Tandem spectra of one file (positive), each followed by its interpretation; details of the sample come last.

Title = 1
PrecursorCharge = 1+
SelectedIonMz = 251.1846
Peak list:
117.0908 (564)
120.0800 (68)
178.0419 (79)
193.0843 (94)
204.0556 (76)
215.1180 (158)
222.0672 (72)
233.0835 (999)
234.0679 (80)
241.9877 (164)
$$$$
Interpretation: Ion formula probably C12H27O5+. Retention 258 s.

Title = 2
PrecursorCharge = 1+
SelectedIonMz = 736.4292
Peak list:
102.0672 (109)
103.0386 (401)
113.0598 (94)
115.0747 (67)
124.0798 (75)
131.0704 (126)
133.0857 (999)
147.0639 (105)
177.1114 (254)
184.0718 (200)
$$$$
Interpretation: By mass alone: 131.0704 C6H11O3+, 113.0598 C6H9O2+, 103.0386 C4H7O3+. Formula: undetermined. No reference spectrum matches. Retention 263 s.

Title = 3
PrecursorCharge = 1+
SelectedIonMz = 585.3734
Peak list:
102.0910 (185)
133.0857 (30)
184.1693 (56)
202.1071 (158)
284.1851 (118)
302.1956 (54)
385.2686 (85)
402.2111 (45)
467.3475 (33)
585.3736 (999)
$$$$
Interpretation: Likely formula C30H52N2O9 ([M+H]+, ion C30H53N2O9+). Retention 266 s.
Fragment ions: 102.0910 C5H12NO+; 133.0857 C6H13O3+; 184.1693 C11H22NO+; 202.1071 C9H16NO4+; 284.1851 C15H26NO4+; 302.1956 C15H28NO5+; 385.2686 C20H37N2O5+; 402.2111 C19H32NO8+; 467.3475 C26H47N2O5+; 585.3736 precursor

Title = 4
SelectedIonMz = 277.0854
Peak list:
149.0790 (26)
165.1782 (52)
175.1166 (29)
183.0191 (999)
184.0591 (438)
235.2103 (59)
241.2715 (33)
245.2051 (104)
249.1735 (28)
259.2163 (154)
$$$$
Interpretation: The ion is C18H13O3+. A better scan would help confirm this. Some main peaks are unassigned, so the spectrum may be mixed. Retention 272 s.

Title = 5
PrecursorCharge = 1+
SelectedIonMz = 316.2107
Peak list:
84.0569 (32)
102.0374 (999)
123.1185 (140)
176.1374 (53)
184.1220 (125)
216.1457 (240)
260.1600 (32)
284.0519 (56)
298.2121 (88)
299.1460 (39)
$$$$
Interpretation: The ion is C16H30NO5+. A better scan would help confirm this. Some main peaks are unassigned, so the spectrum may be mixed. Retention 275 s.

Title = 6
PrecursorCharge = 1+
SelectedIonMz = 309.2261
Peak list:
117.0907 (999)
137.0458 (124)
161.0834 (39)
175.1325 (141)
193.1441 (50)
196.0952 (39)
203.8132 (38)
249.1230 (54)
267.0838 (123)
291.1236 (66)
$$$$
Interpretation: [M+H]+ of C15H32O6; best candidate, uncertain: PPG (5), CC(O)COC(C)COC(C)COC(C)COC(C)CO. A better scan would help confirm this. Retention 275 s.
Fragment ions: 117.0907 C6H13O2+; 175.1325 C9H19O3+; 193.1441 C9H21O4+
Candidates for C15H32O6 [M+H]+, with the chance of each: PPG (5), CC(O)COC(C)COC(C)COC(C)COC(C)CO: 0.67; other: 0.33

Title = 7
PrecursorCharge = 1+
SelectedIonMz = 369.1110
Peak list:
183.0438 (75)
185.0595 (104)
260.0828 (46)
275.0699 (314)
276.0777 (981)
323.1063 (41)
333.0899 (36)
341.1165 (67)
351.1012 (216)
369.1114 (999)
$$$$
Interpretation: Likely formula C24H16O4 ([M+H]+, ion C24H17O4+). Retention 277 s.
Fragment ions: 183.0438 C12H7O2+; 185.0595 C12H9O2+; 275.0699 C18H11O3+ (loss of C6H6O); 276.0777 C18H12O3+•; 323.1063 C23H15O2+ (loss of CH2O2); 341.1165 C23H17O3+ (loss of CO); 351.1012 C24H15O3+ (loss of H2O); 369.1114 precursor

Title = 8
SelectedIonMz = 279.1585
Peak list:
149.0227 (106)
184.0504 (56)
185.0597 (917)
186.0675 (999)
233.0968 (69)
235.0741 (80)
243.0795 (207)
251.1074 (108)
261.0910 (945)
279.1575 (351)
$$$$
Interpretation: Ion formula probably C16H23O4+. A better scan would help confirm this. Retention 284 s.

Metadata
Species: Papio anubis
MS platform: LTQ Orbitrap Velos (Thermo Scientific)
Run details: material: fetal cardiac tissue
Study: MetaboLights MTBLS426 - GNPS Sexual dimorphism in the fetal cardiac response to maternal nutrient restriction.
